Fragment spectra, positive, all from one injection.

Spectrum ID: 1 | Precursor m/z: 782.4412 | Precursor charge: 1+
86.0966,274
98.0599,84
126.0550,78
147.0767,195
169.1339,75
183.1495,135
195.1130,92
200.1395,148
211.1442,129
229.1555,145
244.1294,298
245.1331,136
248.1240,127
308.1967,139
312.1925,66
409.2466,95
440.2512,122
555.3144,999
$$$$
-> [M+H]+ of C35H59N9O11; a weak lead is CCC(C)C(NC(=O)C(N)CC(N)=O)C(=O)N1CCCC1C(=O)N1CCCC1C(=O)NC(CC(C)C)C(=O)NC(C(=O)NC(CCC(N)=O)C(=O)O)C(C)O or something close to it. Class: Polypeptides. Elutes at 2.4 min.
Possible structures for C35H59N9O11 [M+H]+ (probability): 43% CCC(C)C(NC(=O)C(N)CC(N)=O)C(=O)N1CCCC1C(=O)N1CCCC1C(=O)NC(CC(C)C)C(=O)NC(C(=O)NC(CCC(N)=O)C(=O)O)C(C)O; 57% not listed
Peak formulas, by exact mass: m/z 308.1967 C16H26N3O3+; m/z 248.1240 C9H18N3O5+; m/z 244.1294 C10H18N3O4+; m/z 229.1555 C11H21N2O3+; m/z 211.1442 C11H19N2O2+; m/z 200.1395 C9H18N3O2+; m/z 195.1130 C10H15N2O2+; m/z 183.1495 C10H19N2O+; m/z 169.1339 C9H17N2O+; m/z 147.0767 C5H11N2O3+; m/z 126.0550 C6H8NO2+; m/z 98.0599 C5H8NO+; m/z 86.0966 C5H12N+

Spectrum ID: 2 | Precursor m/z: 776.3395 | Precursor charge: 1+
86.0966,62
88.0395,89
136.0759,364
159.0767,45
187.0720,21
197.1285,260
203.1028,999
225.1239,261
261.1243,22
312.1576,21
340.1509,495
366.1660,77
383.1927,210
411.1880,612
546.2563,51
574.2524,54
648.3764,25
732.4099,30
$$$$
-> Small ions: 136.0759 C8H10NO+, 88.0395 C3H6NO2+, 86.0966 C5H12N+. No formula scored well. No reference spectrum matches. Elutes at 2.4 min.

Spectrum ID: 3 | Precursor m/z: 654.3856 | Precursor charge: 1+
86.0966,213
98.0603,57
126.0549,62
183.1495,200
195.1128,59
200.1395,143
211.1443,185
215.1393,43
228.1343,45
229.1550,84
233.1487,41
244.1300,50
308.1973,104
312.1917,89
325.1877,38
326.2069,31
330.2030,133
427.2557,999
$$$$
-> [M+H]+ of C30H51N7O9; a weak lead is CCC(C)C(NC(=O)C(N)CC(N)=O)C(=O)N1CCCC1C(=O)N1CCCC1C(=O)NC(CC(C)C)C(=O)NC(C(=O)O)C(C)O or something close to it. Class: Polypeptides. Elutes at 2.4 min.
Possible structures for C30H51N7O9 [M+H]+ (probability): 50% CCC(C)C(NC(=O)C(N)CC(N)=O)C(=O)N1CCCC1C(=O)N1CCCC1C(=O)NC(CC(C)C)C(=O)NC(C(=O)O)C(C)O; 6% CC(C)CC(NC(=O)C1CCCN1C(=O)C1CCCN1C(=O)C(CC(C)C)NC(=O)C(N)CC(N)=O)C(=O)NC(C(=O)O)C(C)O; 3% CCC(C)C(NC(=O)C1CCCN1C(=O)C1CCCN1C(=O)C(NC(=O)C(N)CC(N)=O)C(C)CC)C(=O)NC(C(=O)O)C(C)O (in silico); 41% not listed
Peak formulas, by exact mass: m/z 427.2557 C20H35N4O6+; m/z 312.1917 C15H26N3O4+; m/z 308.1973 C16H26N3O3+; m/z 229.1550 C11H21N2O3+; m/z 228.1343 C10H18N3O3+; m/z 215.1393 C10H19N2O3+; m/z 211.1443 C11H19N2O2+; m/z 200.1395 C9H18N3O2+; m/z 195.1128 C10H15N2O2+; m/z 183.1495 C10H19N2O+; m/z 126.0549 C6H8NO2+; m/z 98.0603 C5H8NO+; m/z 86.0966 C5H12N+

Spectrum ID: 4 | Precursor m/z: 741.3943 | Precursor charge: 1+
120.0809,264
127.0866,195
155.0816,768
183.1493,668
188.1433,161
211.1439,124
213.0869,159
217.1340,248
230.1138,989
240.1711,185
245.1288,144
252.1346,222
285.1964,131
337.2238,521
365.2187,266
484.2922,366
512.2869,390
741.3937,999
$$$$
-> Ion C36H53N8O9+, likely [M+H]+ of C36H52N8O9; structure open. Elutes at 2.5 min.
Possible structures for C36H52N8O9 [M+H]+ (probability): 47% CCC(C)C(NC(=O)C1CCCN1C(=O)CNC(=O)C1CCCN1C(=O)C(N)Cc1ccccc1)C(=O)N1CCCC1C(=O)NC(CC(N)=O)C(=O)O; 53% not listed
Peak formulas, by exact mass: m/z 741.3937 precursor; m/z 285.1964 C18H25N2O+; m/z 252.1346 C12H18N3O3+; m/z 245.1288 C14H17N2O2+; m/z 240.1711 C12H22N3O2+; m/z 230.1138 C9H16N3O4+; m/z 217.1340 C13H17N2O+; m/z 213.0869 C9H13N2O4+; m/z 211.1439 C11H19N2O2+; m/z 188.1433 C13H18N+; m/z 183.1493 C10H19N2O+; m/z 155.0816 C7H11N2O2+; m/z 127.0866 C6H11N2O+; m/z 120.0809 C8H10N+

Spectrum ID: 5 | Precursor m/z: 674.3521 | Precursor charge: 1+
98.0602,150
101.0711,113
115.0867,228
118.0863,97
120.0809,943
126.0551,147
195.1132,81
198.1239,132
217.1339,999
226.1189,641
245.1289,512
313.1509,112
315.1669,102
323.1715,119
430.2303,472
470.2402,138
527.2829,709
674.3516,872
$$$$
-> Likely CC(C)C(NC(=O)C(CO)NC(=O)C(CCC(N)=O)NC(=O)C1CCCN1C(=O)C1CCCN1C(=O)C(N)Cc1ccccc1)C(=O)O or a close isomer (C32H47N7O9, [M+H]+). Class: Polypeptides. Elutes at 2.5 min.
Possible structures for C32H47N7O9 [M+H]+ (probability): 75% CC(C)C(NC(=O)C(CO)NC(=O)C(CCC(N)=O)NC(=O)C1CCCN1C(=O)C1CCCN1C(=O)C(N)Cc1ccccc1)C(=O)O; 25% not listed
Peak formulas, by exact mass: m/z 674.3516 precursor; m/z 527.2829 C23H39N6O8+ loss of C9H9NO; m/z 430.2303 C18H32N5O7+; m/z 245.1289 C14H17N2O2+; m/z 226.1189 C10H16N3O3+; m/z 217.1339 C13H17N2O+; m/z 198.1239 C9H16N3O2+; m/z 195.1132 C10H15N2O2+; m/z 126.0551 C6H8NO2+; m/z 120.0809 C8H10N+; m/z 118.0863 C5H12NO2+; m/z 115.0867 C5H11N2O+; m/z 101.0711 C4H9N2O+; m/z 98.0602 C5H8NO+

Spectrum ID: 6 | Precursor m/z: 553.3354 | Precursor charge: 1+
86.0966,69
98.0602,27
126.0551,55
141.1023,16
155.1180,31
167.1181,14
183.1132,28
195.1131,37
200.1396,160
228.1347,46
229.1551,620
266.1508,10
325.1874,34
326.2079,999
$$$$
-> [M+H]+ of C26H44N6O7; a weak lead is CCC(C)C(NC(=O)C(N)CC(N)=O)C(=O)N1CCCC1C(=O)N1CCCC1C(=O)NC(CC(C)C)C(=O)O or something close to it. Elutes at 2.5 min.
Possible structures for C26H44N6O7 [M+H]+ (probability): 30% CCC(C)C(NC(=O)C(N)CC(N)=O)C(=O)N1CCCC1C(=O)N1CCCC1C(=O)NC(CC(C)C)C(=O)O; 10% CCC(C)C(NC(=O)C1CCCN1C(=O)C1CCCN1C(=O)C(NC(=O)C(N)CC(N)=O)C(C)CC)C(=O)O (in silico); 60% not listed
Peak formulas, by exact mass: m/z 326.2079 C16H28N3O4+; m/z 229.1551 C11H21N2O3+; m/z 228.1347 C10H18N3O3+; m/z 200.1396 C9H18N3O2+; m/z 126.0551 C6H8NO2+; m/z 86.0966 C5H12N+

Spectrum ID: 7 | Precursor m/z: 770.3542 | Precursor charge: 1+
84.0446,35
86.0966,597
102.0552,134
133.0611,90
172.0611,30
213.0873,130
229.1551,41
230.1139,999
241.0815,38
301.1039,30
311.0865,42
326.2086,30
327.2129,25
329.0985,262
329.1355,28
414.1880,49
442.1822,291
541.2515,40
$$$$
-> Ion C33H52N7O14+, likely [M+H]+ of C33H51N7O14; structure open. A better scan would help confirm this. Elutes at 2.5 min.
Peak formulas, by exact mass: m/z 229.1551 C11H21N2O3+; m/z 213.0873 C9H13N2O4+; m/z 133.0611 C4H9N2O3+; m/z 102.0552 C4H8NO2+; m/z 86.0966 C5H12N+

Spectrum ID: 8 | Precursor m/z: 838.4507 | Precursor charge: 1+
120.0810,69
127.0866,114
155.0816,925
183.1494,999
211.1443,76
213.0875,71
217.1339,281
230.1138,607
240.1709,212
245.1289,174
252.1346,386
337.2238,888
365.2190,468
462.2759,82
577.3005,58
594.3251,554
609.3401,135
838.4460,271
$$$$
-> Ion C41H60N9O10+, likely [M+H]+ of C41H59N9O10; structure open. Class: Peptidomimetics. A better scan would help confirm this. Elutes at 2.5 min.
Possible structures for C41H59N9O10 [M+H]+ (probability): 36% CCC(C)C(NC(=O)C1CCCN1C(=O)CNC(=O)C1CCCN1C(=O)C(Cc1ccccc1)NC(=O)C1CCCN1)C(=O)N1CCCC1C(=O)NC(CC(N)=O)C(=O)O; 3% CC(C)CC(NC(=O)C1CCCN1C(=O)CNC(=O)C1CCCN1C(=O)C(Cc1ccccc1)NC(=O)C1CCCN1)C(=O)N1CCCC1C(=O)NC(CC(N)=O)C(=O)O (in silico); 61% not listed
Peak formulas, by exact mass: m/z 838.4460 precursor; m/z 252.1346 C12H18N3O3+; m/z 245.1289 C14H17N2O2+; m/z 240.1709 C12H22N3O2+; m/z 230.1138 C9H16N3O4+; m/z 217.1339 C13H17N2O+; m/z 211.1443 C11H19N2O2+; m/z 183.1494 C10H19N2O+; m/z 155.0816 C7H11N2O2+; m/z 127.0866 C6H11N2O+; m/z 120.0810 C8H10N+

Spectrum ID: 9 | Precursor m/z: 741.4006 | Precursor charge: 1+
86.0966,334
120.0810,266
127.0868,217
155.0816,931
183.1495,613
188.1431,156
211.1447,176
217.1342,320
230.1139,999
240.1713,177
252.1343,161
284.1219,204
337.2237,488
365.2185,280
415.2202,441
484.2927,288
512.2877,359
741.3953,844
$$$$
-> Small ions: 127.0868 C6H11N2O+, 120.0810 C8H10N+, 86.0966 C5H12N+. No formula scored well. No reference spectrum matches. Elutes at 2.6 min.

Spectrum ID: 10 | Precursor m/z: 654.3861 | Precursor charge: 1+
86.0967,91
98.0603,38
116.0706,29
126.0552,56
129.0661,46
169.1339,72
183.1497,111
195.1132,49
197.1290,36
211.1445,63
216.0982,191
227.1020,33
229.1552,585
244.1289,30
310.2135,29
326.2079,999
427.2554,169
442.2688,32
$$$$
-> [M+H]+ of C30H51N7O9; a weak lead is CCC(C)C(NC(=O)C(N)CC(N)=O)C(=O)N1CCCC1C(=O)N1CCCC1C(=O)NC(CC(C)C)C(=O)NC(C(=O)O)C(C)O or something close to it. Class: Polypeptides. A better scan would help confirm this. Elutes at 2.6 min.
Possible structures for C30H51N7O9 [M+H]+ (probability): 12% CCC(C)C(NC(=O)C(N)CC(N)=O)C(=O)N1CCCC1C(=O)N1CCCC1C(=O)NC(CC(C)C)C(=O)NC(C(=O)O)C(C)O; 5% CC(C)CC(NC(=O)C1CCCN1C(=O)C1CCCN1C(=O)C(CC(C)C)NC(=O)C(N)CC(N)=O)C(=O)NC(C(=O)O)C(C)O; 83% not listed
Peak formulas, by exact mass: m/z 427.2554 C20H35N4O6+; m/z 229.1552 C11H21N2O3+; m/z 216.0982 C8H14N3O4+; m/z 211.1445 C11H19N2O2+; m/z 195.1132 C10H15N2O2+; m/z 183.1497 C10H19N2O+; m/z 169.1339 C9H17N2O+; m/z 129.0661 C5H9N2O2+; m/z 126.0552 C6H8NO2+; m/z 86.0967 C5H12N+

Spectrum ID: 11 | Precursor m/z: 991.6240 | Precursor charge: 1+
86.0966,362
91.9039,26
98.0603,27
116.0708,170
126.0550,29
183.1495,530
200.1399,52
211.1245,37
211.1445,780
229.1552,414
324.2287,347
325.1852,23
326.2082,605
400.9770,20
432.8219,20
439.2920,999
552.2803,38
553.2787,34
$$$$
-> Tentative composition C48H83N10O12+. Another ion of the same compound would help confirm this. Elutes at 2.6 min.
Peak formulas, by exact mass: m/z 324.2287 C17H30N3O3+; m/z 229.1552 C11H21N2O3+; m/z 211.1445 C11H19N2O2+; m/z 200.1399 C9H18N3O2+; m/z 183.1495 C10H19N2O+; m/z 116.0708 C5H10NO2+; m/z 86.0966 C5H12N+

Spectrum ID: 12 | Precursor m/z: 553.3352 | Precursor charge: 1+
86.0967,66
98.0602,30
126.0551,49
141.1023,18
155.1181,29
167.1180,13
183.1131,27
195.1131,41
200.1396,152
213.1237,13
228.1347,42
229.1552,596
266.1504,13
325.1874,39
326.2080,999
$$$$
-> [M+H]+ of C26H44N6O7; a weak lead is CCC(C)C(NC(=O)C(N)CC(N)=O)C(=O)N1CCCC1C(=O)N1CCCC1C(=O)NC(CC(C)C)C(=O)O or something close to it. Class: Polypeptides. Elutes at 2.6 min.
Possible structures for C26H44N6O7 [M+H]+ (probability): 30% CCC(C)C(NC(=O)C(N)CC(N)=O)C(=O)N1CCCC1C(=O)N1CCCC1C(=O)NC(CC(C)C)C(=O)O; 10% CCC(C)C(NC(=O)C1CCCN1C(=O)C1CCCN1C(=O)C(NC(=O)C(N)CC(N)=O)C(C)CC)C(=O)O (in silico); 60% not listed
Peak formulas, by exact mass: m/z 326.2080 C16H28N3O4+; m/z 229.1552 C11H21N2O3+; m/z 228.1347 C10H18N3O3+; m/z 200.1396 C9H18N3O2+; m/z 195.1131 C10H15N2O2+; m/z 126.0551 C6H8NO2+; m/z 86.0967 C5H12N+

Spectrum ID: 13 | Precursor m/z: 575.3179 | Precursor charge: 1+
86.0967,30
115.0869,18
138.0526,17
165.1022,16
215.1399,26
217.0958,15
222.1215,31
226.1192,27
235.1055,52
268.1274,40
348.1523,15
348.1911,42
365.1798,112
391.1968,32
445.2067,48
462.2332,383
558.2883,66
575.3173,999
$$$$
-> [M+Na]+ of C26H44N6O7; a weak lead is CCC(C)C(NC(=O)C(N)CC(N)=O)C(=O)N1CCCC1C(=O)N1CCCC1C(=O)NC(CC(C)C)C(=O)O or something close to it. Class: Polypeptides. Elutes at 2.6 min.
Possible structures for C26H44N6O7 [M+Na]+ (probability): 43% CCC(C)C(NC(=O)C(N)CC(N)=O)C(=O)N1CCCC1C(=O)N1CCCC1C(=O)NC(CC(C)C)C(=O)O; 3% CCC(C)C(NC(=O)C1CCCN1C(=O)C1CCCN1C(=O)C(NC(=O)C(N)CC(N)=O)C(C)CC)C(=O)O (in silico); 54% not listed
Peak formulas, by exact mass: m/z 575.3173 precursor; m/z 558.2883 C26H41N5NaO7+ loss of NH3; m/z 445.2067 C20H30N4NaO6+ loss of C6H14N2O; m/z 268.1274 C10H19N3NaO4+; m/z 235.1055 C10H16N2NaO3+; m/z 226.1192 C10H16N3O3+; m/z 222.1215 C9H17N3NaO2+; m/z 165.1022 C9H13N2O+; m/z 138.0526 C5H9NNaO2+; m/z 115.0869 C5H11N2O+; m/z 86.0967 C5H12N+

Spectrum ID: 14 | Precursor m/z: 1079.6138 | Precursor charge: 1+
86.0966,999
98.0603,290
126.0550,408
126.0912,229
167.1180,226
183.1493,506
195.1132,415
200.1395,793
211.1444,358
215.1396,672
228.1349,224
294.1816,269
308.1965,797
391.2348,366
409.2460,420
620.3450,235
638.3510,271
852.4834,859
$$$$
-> [M+H]+ of C49H82N12O15; a weak lead is CCC(C)C(NC(=O)C(N)CC(N)=O)C(=O)N1CCCC1C(=O)N1CCCC1C(=O)NC(CC(C)C)C(=O)NC(C(=O)NC(CCC(N)=O)C(=O)NC(C(=O)N1CCCC1C(=O)NC(C(=O)O)C(C)C)C(C)O)C(C)O or something close to it. Elutes at 2.7 min.
Possible structures for C49H82N12O15 [M+H]+ (probability): 29% CCC(C)C(NC(=O)C(N)CC(N)=O)C(=O)N1CCCC1C(=O)N1CCCC1C(=O)NC(CC(C)C)C(=O)NC(C(=O)NC(CCC(N)=O)C(=O)NC(C(=O)N1CCCC1C(=O)NC(C(=O)O)C(C)C)C(C)O)C(C)O; 71% not listed
Peak formulas, by exact mass: m/z 308.1965 C16H26N3O3+; m/z 294.1816 C15H24N3O3+; m/z 228.1349 C10H18N3O3+; m/z 215.1396 C10H19N2O3+; m/z 211.1444 C11H19N2O2+; m/z 200.1395 C9H18N3O2+; m/z 195.1132 C10H15N2O2+; m/z 183.1493 C10H19N2O+; m/z 167.1180 C9H15N2O+; m/z 126.0912 C7H12NO+; m/z 126.0550 C6H8NO2+; m/z 98.0603 C5H8NO+; m/z 86.0966 C5H12N+

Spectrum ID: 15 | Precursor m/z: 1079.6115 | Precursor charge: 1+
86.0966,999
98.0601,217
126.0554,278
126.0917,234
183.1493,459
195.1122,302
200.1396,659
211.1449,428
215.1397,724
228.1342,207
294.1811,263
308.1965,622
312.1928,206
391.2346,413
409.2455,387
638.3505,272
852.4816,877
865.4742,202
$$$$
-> [M+H]+ of C49H82N12O15; a weak lead is CCC(C)C(NC(=O)C(N)CC(N)=O)C(=O)N1CCCC1C(=O)N1CCCC1C(=O)NC(CC(C)C)C(=O)NC(C(=O)NC(CCC(N)=O)C(=O)NC(C(=O)N1CCCC1C(=O)NC(C(=O)O)C(C)C)C(C)O)C(C)O or something close to it. Elutes at 2.7 min.
Possible structures for C49H82N12O15 [M+H]+ (probability): 29% CCC(C)C(NC(=O)C(N)CC(N)=O)C(=O)N1CCCC1C(=O)N1CCCC1C(=O)NC(CC(C)C)C(=O)NC(C(=O)NC(CCC(N)=O)C(=O)NC(C(=O)N1CCCC1C(=O)NC(C(=O)O)C(C)C)C(C)O)C(C)O; 71% not listed
Peak formulas, by exact mass: m/z 308.1965 C16H26N3O3+; m/z 294.1811 C15H24N3O3+; m/z 228.1342 C10H18N3O3+; m/z 215.1397 C10H19N2O3+; m/z 211.1449 C11H19N2O2+; m/z 200.1396 C9H18N3O2+; m/z 195.1122 C10H15N2O2+; m/z 183.1493 C10H19N2O+; m/z 126.0917 C7H12NO+; m/z 126.0554 C6H8NO2+; m/z 98.0601 C5H8NO+; m/z 86.0966 C5H12N+

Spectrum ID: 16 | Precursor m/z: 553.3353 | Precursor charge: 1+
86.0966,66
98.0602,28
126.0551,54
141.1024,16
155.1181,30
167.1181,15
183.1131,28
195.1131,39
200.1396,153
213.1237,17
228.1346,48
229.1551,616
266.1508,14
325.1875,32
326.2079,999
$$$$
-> [M+H]+ of C26H44N6O7; a weak lead is CCC(C)C(NC(=O)C(N)CC(N)=O)C(=O)N1CCCC1C(=O)N1CCCC1C(=O)NC(CC(C)C)C(=O)O or something close to it. Class: Polypeptides. Elutes at 2.7 min.
Possible structures for C26H44N6O7 [M+H]+ (probability): 30% CCC(C)C(NC(=O)C(N)CC(N)=O)C(=O)N1CCCC1C(=O)N1CCCC1C(=O)NC(CC(C)C)C(=O)O; 10% CCC(C)C(NC(=O)C1CCCN1C(=O)C1CCCN1C(=O)C(NC(=O)C(N)CC(N)=O)C(C)CC)C(=O)O (in silico); 60% not listed
Peak formulas, by exact mass: m/z 326.2079 C16H28N3O4+; m/z 229.1551 C11H21N2O3+; m/z 228.1346 C10H18N3O3+; m/z 200.1396 C9H18N3O2+; m/z 126.0551 C6H8NO2+; m/z 86.0966 C5H12N+

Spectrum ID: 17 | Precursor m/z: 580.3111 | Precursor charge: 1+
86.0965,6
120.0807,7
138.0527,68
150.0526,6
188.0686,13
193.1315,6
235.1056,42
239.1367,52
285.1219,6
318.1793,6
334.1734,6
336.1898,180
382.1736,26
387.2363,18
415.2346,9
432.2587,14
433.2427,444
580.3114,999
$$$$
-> Likely CC(C)C(N)C(=O)NC(C(=O)N1CCCC1C(=O)N1CCCC1C(=O)NC(Cc1ccccc1)C(=O)O)C(C)C or a close isomer (C29H43N5O6, [M+Na]+). Class: Polypeptides. Elutes at 2.8 min.
Possible structures for C29H43N5O6 [M+Na]+ (probability): 78% CC(C)C(N)C(=O)NC(C(=O)N1CCCC1C(=O)N1CCCC1C(=O)NC(Cc1ccccc1)C(=O)O)C(C)C; 22% not listed
Peak formulas, by exact mass: m/z 580.3114 precursor; m/z 433.2427 C20H34N4NaO5+ loss of C9H9NO; m/z 239.1367 C10H20N2NaO3+; m/z 235.1056 C10H16N2NaO3+; m/z 138.0527 C5H9NNaO2+

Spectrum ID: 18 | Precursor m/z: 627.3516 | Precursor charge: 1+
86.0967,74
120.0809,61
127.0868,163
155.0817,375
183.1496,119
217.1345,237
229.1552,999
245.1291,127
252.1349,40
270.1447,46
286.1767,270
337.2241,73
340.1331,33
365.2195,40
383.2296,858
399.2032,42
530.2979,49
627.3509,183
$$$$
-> Likely Isoleucine, L-prolyl-phenylalanyl-prolylglycyl-prolyl-, CCC(C)C(NC(=O)C1CCCN1C(=O)CNC(=O)C1CCCN1C(=O)C(Cc1ccccc1)NC(=O)C1CCCN1)C(=O)O or a close isomer (C32H46N6O7, [M+H]+). Class: Polypeptides. Elutes at 2.8 min.
Possible structures for C32H46N6O7 [M+H]+ (probability): 72% Isoleucine, L-prolyl-phenylalanyl-prolylglycyl-prolyl-, CCC(C)C(NC(=O)C1CCCN1C(=O)CNC(=O)C1CCCN1C(=O)C(Cc1ccccc1)NC(=O)C1CCCN1)C(=O)O; 3% CC(C)CC(NC(=O)C1CCCN1C(=O)CNC(=O)C1CCCN1C(=O)C(Cc1ccccc1)NC(=O)C1CCCN1)C(=O)O (in silico); 25% not listed
Peak formulas, by exact mass: m/z 627.3509 precursor; m/z 530.2979 C27H40N5O6+ loss of C5H7NO; m/z 399.2032 C21H27N4O4+; m/z 383.2296 C18H31N4O5+; m/z 365.2195 C18H29N4O4+; m/z 286.1767 C13H24N3O4+; m/z 270.1447 C12H20N3O4+; m/z 245.1291 C14H17N2O2+; m/z 229.1552 C11H21N2O3+; m/z 217.1345 C13H17N2O+; m/z 183.1496 C10H19N2O+; m/z 155.0817 C7H11N2O2+; m/z 127.0868 C6H11N2O+; m/z 120.0809 C8H10N+; m/z 86.0967 C5H12N+

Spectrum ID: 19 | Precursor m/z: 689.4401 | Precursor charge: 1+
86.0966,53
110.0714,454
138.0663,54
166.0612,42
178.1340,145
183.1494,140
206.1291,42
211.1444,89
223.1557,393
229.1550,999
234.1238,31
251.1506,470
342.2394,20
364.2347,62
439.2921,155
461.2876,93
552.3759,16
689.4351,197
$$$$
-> [M+H]+ of C34H56N8O7; a weak lead is CC(C)CC(NC(=O)C1CCCN1C(=O)C(CC(C)C)NC(=O)C1CCCN1C(=O)C(CC(C)C)NC(=O)C(N)Cc1cnc[nH]1)C(=O)O or something close to it. Elutes at 2.8 min.
Possible structures for C34H56N8O7 [M+H]+ (probability): 16% CC(C)CC(NC(=O)C1CCCN1C(=O)C(CC(C)C)NC(=O)C1CCCN1C(=O)C(CC(C)C)NC(=O)C(N)Cc1cnc[nH]1)C(=O)O; 4% CC(C)CC(N)C(=O)NC(Cc1cnc[nH]1)C(=O)NC(CC(C)C)C(=O)N1CCCC1C(=O)NC(CC(C)C)C(=O)N1CCCC1C(=O)O; 80% not listed
Peak formulas, by exact mass: m/z 689.4351 precursor; m/z 461.2876 C23H37N6O4+; m/z 229.1550 C11H21N2O3+; m/z 223.1557 C11H19N4O+; m/z 211.1444 C11H19N2O2+; m/z 206.1291 C11H16N3O+; m/z 183.1494 C10H19N2O+; m/z 178.1340 C10H16N3+; m/z 166.0612 C7H8N3O2+; m/z 138.0663 C6H8N3O+; m/z 110.0714 C5H8N3+; m/z 86.0966 C5H12N+

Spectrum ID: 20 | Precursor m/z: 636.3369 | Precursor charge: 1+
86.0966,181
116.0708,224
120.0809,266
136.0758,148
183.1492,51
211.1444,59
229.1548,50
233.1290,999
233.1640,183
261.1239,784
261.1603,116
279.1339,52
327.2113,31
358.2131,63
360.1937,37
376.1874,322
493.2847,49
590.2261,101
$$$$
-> Ion C34H46N5O7+, likely [M+H]+ of C34H45N5O7; structure open. A better scan would help confirm this. Elutes at 2.9 min.
Peak formulas, by exact mass: m/z 493.2847 C33H37N2O2+ loss of CH9N3O5; m/z 376.1874 C19H26N3O5+; m/z 358.2131 C20H28N3O3+; m/z 279.1339 C14H19N2O4+; m/z 261.1603 C15H21N2O2+; m/z 261.1239 C14H17N2O3+; m/z 233.1290 C13H17N2O2+; m/z 229.1548 C11H21N2O3+; m/z 211.1444 C11H19N2O2+; m/z 183.1492 C10H19N2O+; m/z 136.0758 C8H10NO+; m/z 120.0809 C8H10N+; m/z 116.0708 C5H10NO2+; m/z 86.0966 C5H12N+

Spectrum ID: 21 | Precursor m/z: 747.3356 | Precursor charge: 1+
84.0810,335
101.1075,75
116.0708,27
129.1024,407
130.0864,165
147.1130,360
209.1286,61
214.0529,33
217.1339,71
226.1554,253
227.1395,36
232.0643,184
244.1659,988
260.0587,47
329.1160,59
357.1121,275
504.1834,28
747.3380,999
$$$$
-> Small ions: 147.1130 C6H15N2O2+, 101.1075 C5H13N2+, 84.0810 C5H10N+. Candidate ion formulas, none certain: C37H51N2O14+, score 0.10. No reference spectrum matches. Elutes at 2.9 min.

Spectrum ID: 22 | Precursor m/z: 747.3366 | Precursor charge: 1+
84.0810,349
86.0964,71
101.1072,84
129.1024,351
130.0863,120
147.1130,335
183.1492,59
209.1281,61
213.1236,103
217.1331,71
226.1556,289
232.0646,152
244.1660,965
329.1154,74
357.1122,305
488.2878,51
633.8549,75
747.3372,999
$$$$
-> Small ions: 147.1130 C6H15N2O2+, 129.1024 C6H13N2O+, 101.1072 C5H13N2+, 86.0964 C5H12N+, 84.0810 C5H10N+. No formula scored well. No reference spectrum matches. Elutes at 2.9 min.

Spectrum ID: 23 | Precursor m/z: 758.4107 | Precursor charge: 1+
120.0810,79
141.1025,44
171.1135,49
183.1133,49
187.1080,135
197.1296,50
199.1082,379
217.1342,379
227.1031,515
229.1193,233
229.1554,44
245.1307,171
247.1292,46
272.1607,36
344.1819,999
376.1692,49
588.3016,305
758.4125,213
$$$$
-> Ion C37H56N7O10+, likely [M+H]+ of C37H55N7O10; structure open. Elutes at 2.9 min.
Possible structures for C37H55N7O10 [M+H]+ (probability): 15% CC(NC(=O)C(N)C(C)C)C(=O)N1CCCC1C(=O)NC(Cc1ccccc1)C(=O)N1CCCC1C(=O)NC(CCC(=O)O)C(=O)NC(C(=O)O)C(C)C (in silico); 85% not listed
Peak formulas, by exact mass: m/z 758.4125 precursor; m/z 229.1554 C11H21N2O3+; m/z 217.1342 C13H17N2O+; m/z 199.1082 C9H15N2O3+; m/z 197.1296 C10H17N2O2+; m/z 187.1080 C8H15N2O3+; m/z 183.1133 C9H15N2O2+; m/z 171.1135 C8H15N2O2+; m/z 141.1025 C7H13N2O+; m/z 120.0810 C8H10N+

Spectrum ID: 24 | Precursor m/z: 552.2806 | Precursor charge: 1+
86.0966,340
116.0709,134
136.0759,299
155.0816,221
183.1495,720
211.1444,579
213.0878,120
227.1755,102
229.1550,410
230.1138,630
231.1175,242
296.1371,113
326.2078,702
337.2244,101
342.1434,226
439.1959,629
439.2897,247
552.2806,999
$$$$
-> [M+Na]+ of C27H39N5O6; a weak lead is CC(C)CC(NC(=O)C1CCCN1C(=O)C(Cc1ccccc1)NC(=O)C1CCCN1C(=O)CN)C(=O)O or something close to it. A better scan would help confirm this. Elutes at 2.9 min.
Possible structures for C27H39N5O6 [M+Na]+ (probability): 30% CCC(C)C(NC(=O)C1CCCN1C(=O)C(Cc1ccccc1)NC(=O)C1CCCN1C(=O)CN)C(=O)O; 15% CC(C)CC(NC(=O)C1CCCN1C(=O)C(Cc1ccccc1)NC(=O)C1CCCN1C(=O)CN)C(=O)O; 55% not listed
Peak formulas, by exact mass: m/z 552.2806 precursor; m/z 342.1434 C16H21N3NaO4+; m/z 230.1138 C9H16N3O4+; m/z 229.1550 C11H21N2O3+; m/z 227.1755 C12H23N2O2+; m/z 211.1444 C11H19N2O2+; m/z 183.1495 C10H19N2O+; m/z 155.0816 C7H11N2O2+; m/z 136.0759 C8H10NO+; m/z 116.0709 C5H10NO2+; m/z 86.0966 C5H12N+

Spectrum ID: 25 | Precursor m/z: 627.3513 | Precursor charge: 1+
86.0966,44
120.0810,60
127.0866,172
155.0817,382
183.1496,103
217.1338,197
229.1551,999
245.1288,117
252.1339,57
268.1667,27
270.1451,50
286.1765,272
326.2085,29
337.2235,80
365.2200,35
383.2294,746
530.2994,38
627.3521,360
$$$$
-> Likely Isoleucine, L-prolyl-phenylalanyl-prolylglycyl-prolyl-, CCC(C)C(NC(=O)C1CCCN1C(=O)CNC(=O)C1CCCN1C(=O)C(Cc1ccccc1)NC(=O)C1CCCN1)C(=O)O or a close isomer (C32H46N6O7, [M+H]+). Class: Polypeptides. Elutes at 2.9 min.
Possible structures for C32H46N6O7 [M+H]+ (probability): 72% Isoleucine, L-prolyl-phenylalanyl-prolylglycyl-prolyl-, CCC(C)C(NC(=O)C1CCCN1C(=O)CNC(=O)C1CCCN1C(=O)C(Cc1ccccc1)NC(=O)C1CCCN1)C(=O)O; 3% CC(C)CC(NC(=O)C1CCCN1C(=O)CNC(=O)C1CCCN1C(=O)C(Cc1ccccc1)NC(=O)C1CCCN1)C(=O)O (in silico); 25% not listed
Peak formulas, by exact mass: m/z 627.3521 precursor; m/z 383.2294 C18H31N4O5+; m/z 286.1765 C13H24N3O4+; m/z 270.1451 C12H20N3O4+; m/z 252.1339 C12H18N3O3+; m/z 245.1288 C14H17N2O2+; m/z 229.1551 C11H21N2O3+; m/z 217.1338 C13H17N2O+; m/z 183.1496 C10H19N2O+; m/z 155.0817 C7H11N2O2+; m/z 127.0866 C6H11N2O+; m/z 120.0810 C8H10N+; m/z 86.0966 C5H12N+

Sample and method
Sample origin: Bacillus subtilis
MS platform: Q Exactive
Preparation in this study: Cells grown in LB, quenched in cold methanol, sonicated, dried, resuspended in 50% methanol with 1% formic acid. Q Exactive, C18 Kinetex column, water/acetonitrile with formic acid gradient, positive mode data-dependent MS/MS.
Study: Bacillus-Fungus interaction IV
Tags: metabolomics, microbial ecology, chemical ecology
MassIVE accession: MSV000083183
